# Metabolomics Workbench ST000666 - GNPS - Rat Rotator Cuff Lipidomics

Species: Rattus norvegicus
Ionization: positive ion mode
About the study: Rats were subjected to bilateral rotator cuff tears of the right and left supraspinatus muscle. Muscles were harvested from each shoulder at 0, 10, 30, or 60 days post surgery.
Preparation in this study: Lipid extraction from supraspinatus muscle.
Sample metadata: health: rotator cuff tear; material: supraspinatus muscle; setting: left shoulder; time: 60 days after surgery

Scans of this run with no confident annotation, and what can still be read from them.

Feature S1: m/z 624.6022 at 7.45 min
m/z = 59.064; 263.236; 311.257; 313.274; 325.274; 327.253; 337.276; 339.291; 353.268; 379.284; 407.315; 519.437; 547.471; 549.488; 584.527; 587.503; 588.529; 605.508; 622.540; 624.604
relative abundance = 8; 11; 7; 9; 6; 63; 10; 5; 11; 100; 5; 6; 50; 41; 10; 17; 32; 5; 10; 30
Reads as inorganic or metal-containing ion. A better scan would help confirm this.

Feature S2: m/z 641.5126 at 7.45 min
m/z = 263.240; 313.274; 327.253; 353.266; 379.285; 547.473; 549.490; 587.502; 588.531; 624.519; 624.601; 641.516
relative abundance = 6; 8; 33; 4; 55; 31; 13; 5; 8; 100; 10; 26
Ion C41H69O5+, likely [M+H]+ of C41H68O5; structure open.

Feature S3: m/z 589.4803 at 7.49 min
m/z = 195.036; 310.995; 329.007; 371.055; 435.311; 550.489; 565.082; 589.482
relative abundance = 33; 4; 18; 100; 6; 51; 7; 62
Ion formula C35H66NaO5+; adduct and structure open. This ion alone may not settle the call. Much of the strong signal is not assigned to this ion.

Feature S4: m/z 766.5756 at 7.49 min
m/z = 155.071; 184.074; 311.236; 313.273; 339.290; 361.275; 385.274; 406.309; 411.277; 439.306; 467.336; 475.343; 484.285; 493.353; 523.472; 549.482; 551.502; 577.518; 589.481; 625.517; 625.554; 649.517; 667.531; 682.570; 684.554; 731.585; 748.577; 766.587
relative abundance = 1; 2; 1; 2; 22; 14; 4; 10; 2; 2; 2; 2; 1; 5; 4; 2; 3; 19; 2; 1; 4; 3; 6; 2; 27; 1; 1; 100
Ion formula C44H81NO7P+; adduct and structure open. Class: Glycerophospholipids.

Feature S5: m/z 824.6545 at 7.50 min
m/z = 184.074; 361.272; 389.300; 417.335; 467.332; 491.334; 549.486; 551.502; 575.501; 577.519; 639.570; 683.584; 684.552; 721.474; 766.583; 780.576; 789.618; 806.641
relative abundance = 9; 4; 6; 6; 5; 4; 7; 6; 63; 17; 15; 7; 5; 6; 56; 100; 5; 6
Ion formula probably C48H91NO7P+. A better scan would help confirm this.

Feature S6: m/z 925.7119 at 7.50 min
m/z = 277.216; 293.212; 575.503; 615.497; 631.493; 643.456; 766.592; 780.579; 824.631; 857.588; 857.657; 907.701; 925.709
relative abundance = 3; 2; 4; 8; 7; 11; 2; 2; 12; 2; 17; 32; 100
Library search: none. No confident formula. Neutral losses: H2O to 907.701, C5H8 to 857.657.

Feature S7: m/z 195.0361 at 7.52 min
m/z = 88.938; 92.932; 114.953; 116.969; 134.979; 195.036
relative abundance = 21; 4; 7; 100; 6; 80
Reads as inorganic or metal-containing ion.

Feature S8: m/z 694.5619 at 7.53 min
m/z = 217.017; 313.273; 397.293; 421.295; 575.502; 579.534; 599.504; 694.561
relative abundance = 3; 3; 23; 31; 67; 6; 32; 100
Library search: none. Tentative formulas, best first: C41H76NO7+ (score 0.67, explains 93%).

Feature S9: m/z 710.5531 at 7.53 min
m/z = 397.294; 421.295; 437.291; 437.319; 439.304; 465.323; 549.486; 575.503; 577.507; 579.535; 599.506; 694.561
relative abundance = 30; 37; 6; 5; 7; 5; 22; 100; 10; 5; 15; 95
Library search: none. Tentative formulas, best first: C41H76NO8+ (score 0.73, explains 92%). If right, neutral C41H75NO8, [M+H]+.

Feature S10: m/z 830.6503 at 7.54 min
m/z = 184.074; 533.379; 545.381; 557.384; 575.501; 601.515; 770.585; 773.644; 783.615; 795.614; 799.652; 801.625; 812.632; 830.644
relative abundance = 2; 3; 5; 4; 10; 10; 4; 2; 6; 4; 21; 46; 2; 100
Ion formula probably C48H89NNaO8+. This ion alone may not settle the call.

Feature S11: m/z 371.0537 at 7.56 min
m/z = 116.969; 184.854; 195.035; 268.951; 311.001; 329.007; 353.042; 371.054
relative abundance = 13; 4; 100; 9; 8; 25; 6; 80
Reads as metal adduct ion.

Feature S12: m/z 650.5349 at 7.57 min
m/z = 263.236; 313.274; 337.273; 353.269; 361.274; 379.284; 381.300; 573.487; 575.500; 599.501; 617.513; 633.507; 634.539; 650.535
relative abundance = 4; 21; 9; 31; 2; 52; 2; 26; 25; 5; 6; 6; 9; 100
Ion formula probably C39H72NO6+.

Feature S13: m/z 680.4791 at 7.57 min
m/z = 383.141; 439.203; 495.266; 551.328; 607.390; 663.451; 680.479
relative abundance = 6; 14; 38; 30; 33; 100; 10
Likely Tris(2,4-di-tert-butylphenyl)phosphate, CC(C)(C)c1ccc(OP(=O)(Oc2ccc(C(C)(C)C)cc2C(C)(C)C)Oc2ccc(C(C)(C)C)cc2C(C)(C)C)c(C(C)(C)C)c1 (C42H63O4P, [M+NH4]+). Class: Organic phosphoric acids and derivatives.
Candidates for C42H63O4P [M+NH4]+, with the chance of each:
- Tris(2,4-di-tert-butylphenyl)phosphate, CC(C)(C)c1ccc(OP(=O)(Oc2ccc(C(C)(C)C)cc2C(C)(C)C)Oc2ccc(C(C)(C)C)cc2C(C)(C)C)c(C(C)(C)C)c1 (0.73)
- tris(3,5-ditert-butylphenyl) phosphate, CC(C)(C)c1cc(OP(=O)(Oc2cc(C(C)(C)C)cc(C(C)(C)C)c2)Oc2cc(C(C)(C)C)cc(C(C)(C)C)c2)cc(C(C)(C)C)c1 (0.04)
- other (0.23)

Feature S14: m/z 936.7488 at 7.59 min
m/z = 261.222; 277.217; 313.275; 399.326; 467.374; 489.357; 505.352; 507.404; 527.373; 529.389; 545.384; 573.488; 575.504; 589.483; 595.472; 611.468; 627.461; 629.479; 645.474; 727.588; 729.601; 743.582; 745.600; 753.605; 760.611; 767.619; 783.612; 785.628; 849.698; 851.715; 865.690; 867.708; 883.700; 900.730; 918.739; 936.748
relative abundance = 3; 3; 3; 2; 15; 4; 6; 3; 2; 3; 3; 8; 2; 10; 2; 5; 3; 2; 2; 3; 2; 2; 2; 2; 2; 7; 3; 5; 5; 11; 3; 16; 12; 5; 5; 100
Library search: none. No confident formula. Neutral losses: H2O to 918.739, 2 H2O to 900.730.

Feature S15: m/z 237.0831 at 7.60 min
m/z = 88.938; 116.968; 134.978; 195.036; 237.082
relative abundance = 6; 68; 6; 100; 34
Reads as calcium adduct ion (CaC8H21O3S+).
